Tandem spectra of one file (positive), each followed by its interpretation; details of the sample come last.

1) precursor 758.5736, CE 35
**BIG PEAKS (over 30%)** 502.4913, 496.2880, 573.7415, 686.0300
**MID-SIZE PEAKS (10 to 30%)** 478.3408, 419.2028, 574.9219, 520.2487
Best ion formula, uncertain: C42H81NO8P+. This scan alone may not settle the call. Some main peaks are unassigned, so the spectrum may be mixed. Retention 36.5 min.

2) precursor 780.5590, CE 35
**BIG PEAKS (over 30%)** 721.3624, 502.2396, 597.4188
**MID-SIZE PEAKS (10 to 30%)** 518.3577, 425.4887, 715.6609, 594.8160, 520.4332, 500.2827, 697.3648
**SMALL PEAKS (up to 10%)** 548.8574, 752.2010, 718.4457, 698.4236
Best ion formula, uncertain: C42H80NNaO8P+. Another ion of the same compound would help confirm this. Some main peaks are unassigned, so the spectrum may be mixed. Retention 36.5 min.

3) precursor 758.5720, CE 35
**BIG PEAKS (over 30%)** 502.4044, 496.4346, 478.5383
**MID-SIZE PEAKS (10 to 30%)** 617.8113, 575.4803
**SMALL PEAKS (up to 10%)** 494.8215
Best ion formula, uncertain: C42H81NO8P+. This scan alone may not settle the call. Estimated probability 0.71. Retention 36.6 min.
Fragment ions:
478.5383: C33H68N+
496.4346: C30H58NO4+
502.4044: C28H57NO4P+

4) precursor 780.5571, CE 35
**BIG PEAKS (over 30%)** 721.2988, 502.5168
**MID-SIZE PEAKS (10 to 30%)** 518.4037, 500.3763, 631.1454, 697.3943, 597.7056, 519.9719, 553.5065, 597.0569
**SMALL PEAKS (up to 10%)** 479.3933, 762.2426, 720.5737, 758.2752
Best ion formula, uncertain: C42H80NNaO8P+. Another ion of the same compound would help confirm this. Some main peaks are unassigned, so the spectrum may be mixed. Retention 36.6 min.

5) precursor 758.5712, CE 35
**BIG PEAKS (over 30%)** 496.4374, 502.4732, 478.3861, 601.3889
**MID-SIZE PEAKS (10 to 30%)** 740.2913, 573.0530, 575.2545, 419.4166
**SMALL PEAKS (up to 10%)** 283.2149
Best ion formula, uncertain: C42H81NO8P+. Estimated probability 0.58. Retention 36.6 min.
Fragment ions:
496.4374: C30H58NO4+
601.3889: C32H58O8P+

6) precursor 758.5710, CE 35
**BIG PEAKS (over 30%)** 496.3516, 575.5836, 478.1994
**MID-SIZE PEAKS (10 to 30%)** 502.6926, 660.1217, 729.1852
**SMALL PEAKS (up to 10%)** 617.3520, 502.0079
Best ion formula, uncertain: C42H81NO8P+. This scan alone may not settle the call. Retention 36.6 min.

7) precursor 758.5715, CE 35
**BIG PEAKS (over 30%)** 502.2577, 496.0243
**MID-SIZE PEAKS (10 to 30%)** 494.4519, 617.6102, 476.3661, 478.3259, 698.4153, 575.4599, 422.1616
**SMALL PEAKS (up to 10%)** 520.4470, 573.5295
Best ion formula, uncertain: C42H81NO8P+. This scan alone may not settle the call. Some main peaks are unassigned, so the spectrum may be mixed. Retention 36.7 min.

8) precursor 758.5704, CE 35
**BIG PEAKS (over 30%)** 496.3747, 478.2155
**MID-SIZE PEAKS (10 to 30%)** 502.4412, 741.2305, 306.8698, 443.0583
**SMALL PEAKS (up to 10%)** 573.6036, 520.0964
Best ion formula, uncertain: C42H81NO8P+. This scan alone may not settle the call. Estimated probability 0.71. Retention 36.7 min.
Fragment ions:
496.3747: C25H55NO6P+
502.4412: C29H61NO3P+

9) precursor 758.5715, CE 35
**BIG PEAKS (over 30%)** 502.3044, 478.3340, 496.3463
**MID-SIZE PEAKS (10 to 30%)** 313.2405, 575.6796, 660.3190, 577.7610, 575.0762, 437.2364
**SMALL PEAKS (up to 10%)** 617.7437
Best ion formula, uncertain: C42H81NO8P+. Retention 36.8 min.

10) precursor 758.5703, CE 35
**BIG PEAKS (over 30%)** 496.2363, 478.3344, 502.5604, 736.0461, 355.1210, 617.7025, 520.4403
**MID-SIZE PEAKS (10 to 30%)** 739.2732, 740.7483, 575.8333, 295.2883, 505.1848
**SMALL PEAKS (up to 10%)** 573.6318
Best ion formula, uncertain: C42H81NO8P+. Retention 37.1 min.

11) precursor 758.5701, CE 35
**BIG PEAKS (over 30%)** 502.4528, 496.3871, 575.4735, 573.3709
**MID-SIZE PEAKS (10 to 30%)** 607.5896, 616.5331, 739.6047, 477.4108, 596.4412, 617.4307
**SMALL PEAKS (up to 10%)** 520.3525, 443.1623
Tentatively the lipid PC 34:2 (C42H80NO8P, [M+H]+). Retention 37.2 min.

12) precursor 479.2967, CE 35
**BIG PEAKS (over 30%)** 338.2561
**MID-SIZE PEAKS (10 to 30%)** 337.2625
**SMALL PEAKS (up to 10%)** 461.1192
Best ion formula, uncertain: C23H45NO7P+. The selected precursor is its M+1 isotope peak. Retention 37.2 min.

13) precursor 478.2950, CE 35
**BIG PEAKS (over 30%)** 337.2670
Best ion formula, uncertain: C23H45NO7P+. This scan alone may not settle the call. Estimated probability 0.70. Retention 37.2 min.

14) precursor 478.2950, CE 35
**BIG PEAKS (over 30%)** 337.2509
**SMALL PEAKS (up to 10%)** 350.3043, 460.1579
Best ion formula, uncertain: C23H45NO7P+. This scan alone may not settle the call. Estimated probability 0.70. Retention 37.3 min.
Fragment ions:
337.2509: C17H38O4P+
350.3043: C22H40NO2+

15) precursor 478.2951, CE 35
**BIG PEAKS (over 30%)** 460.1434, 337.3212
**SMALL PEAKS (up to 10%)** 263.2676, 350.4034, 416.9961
Best ion formula, uncertain: C23H45NO7P+. This scan alone may not settle the call. Some main peaks are unassigned, so the spectrum may be mixed. Retention 37.7 min.

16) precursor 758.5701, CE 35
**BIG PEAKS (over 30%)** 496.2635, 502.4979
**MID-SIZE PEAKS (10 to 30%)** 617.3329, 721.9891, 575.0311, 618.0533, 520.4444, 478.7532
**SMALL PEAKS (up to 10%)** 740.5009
Best ion formula, uncertain: C42H81NO8P+. Some main peaks are unassigned, so the spectrum may be mixed. Retention 37.7 min.

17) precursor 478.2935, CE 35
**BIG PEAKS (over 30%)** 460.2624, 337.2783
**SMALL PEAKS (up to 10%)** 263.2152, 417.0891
Best ion formula, uncertain: C23H45NO7P+. Estimated probability 0.54. Retention 37.7 min.

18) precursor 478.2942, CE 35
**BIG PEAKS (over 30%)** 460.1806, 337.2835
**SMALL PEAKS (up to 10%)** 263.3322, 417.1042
Best ion formula, uncertain: C23H45NO7P+. This scan alone may not settle the call. Some main peaks are unassigned, so the spectrum may be mixed. Retention 37.8 min.

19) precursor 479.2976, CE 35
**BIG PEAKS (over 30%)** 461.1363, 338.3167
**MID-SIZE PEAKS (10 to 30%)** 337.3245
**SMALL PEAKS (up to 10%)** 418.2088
Best ion formula, uncertain: C23H45NO7P+. The selected precursor is its M+1 isotope peak. Retention 37.8 min.

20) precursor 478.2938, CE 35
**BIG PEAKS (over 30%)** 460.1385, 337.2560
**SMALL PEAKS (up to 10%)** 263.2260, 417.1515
Best ion formula, uncertain: C23H45NO7P+. This scan alone may not settle the call. Some main peaks are unassigned, so the spectrum may be mixed. Retention 37.8 min.

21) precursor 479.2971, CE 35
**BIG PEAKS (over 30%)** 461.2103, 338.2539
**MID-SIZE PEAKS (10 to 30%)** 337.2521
Best ion formula, uncertain: C23H45NO7P+. The selected precursor is its M+1 isotope peak. Retention 37.8 min.

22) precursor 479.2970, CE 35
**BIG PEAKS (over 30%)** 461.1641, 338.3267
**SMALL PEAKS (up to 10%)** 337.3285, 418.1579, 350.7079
Best ion formula, uncertain: C23H45NO7P+. The selected precursor is its M+1 isotope peak. Retention 37.8 min.

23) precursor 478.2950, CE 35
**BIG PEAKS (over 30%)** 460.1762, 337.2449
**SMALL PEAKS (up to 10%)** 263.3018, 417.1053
Best ion formula, uncertain: C23H45NO7P+. This scan alone may not settle the call. Some main peaks are unassigned, so the spectrum may be mixed. Retention 37.8 min.

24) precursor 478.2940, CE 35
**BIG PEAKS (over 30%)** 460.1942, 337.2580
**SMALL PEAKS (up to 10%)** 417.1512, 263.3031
Best ion formula, uncertain: C23H45NO7P+. This scan alone may not settle the call. Some main peaks are unassigned, so the spectrum may be mixed. Retention 37.9 min.

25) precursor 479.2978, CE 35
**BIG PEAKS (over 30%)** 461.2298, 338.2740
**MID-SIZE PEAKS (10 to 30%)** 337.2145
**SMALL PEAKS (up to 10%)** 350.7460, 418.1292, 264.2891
Best ion formula, uncertain: C23H45NO7P+. The selected precursor is its M+1 isotope peak. Retention 37.9 min.

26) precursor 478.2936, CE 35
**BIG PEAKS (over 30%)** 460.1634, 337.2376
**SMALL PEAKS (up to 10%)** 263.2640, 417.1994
Best ion formula, uncertain: C23H45NO7P+. This scan alone may not settle the call. Some main peaks are unassigned, so the spectrum may be mixed. Retention 37.9 min.

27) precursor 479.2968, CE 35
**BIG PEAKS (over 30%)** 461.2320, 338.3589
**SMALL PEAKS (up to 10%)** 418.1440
Best ion formula, uncertain: C23H45NO7P+. The selected precursor is its M+1 isotope peak. Retention 37.9 min.

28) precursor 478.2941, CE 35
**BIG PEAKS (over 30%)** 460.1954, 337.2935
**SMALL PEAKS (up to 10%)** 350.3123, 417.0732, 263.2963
Best ion formula, uncertain: C23H45NO7P+. This scan alone may not settle the call. Some main peaks are unassigned, so the spectrum may be mixed. Retention 37.9 min.

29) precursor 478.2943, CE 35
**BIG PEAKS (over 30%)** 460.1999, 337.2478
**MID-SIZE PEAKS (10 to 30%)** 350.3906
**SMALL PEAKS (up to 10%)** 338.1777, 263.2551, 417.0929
Best ion formula, uncertain: C23H45NO7P+. This scan alone may not settle the call. Some main peaks are unassigned, so the spectrum may be mixed. Retention 37.9 min.

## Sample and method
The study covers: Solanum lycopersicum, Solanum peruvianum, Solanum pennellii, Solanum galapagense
Mass spectrometer: LTQ-FT (Thermo Fisher Scientific)
This injection: cultivar: LA1408; organism: Solanum galapagense; tissue: fruit
Project: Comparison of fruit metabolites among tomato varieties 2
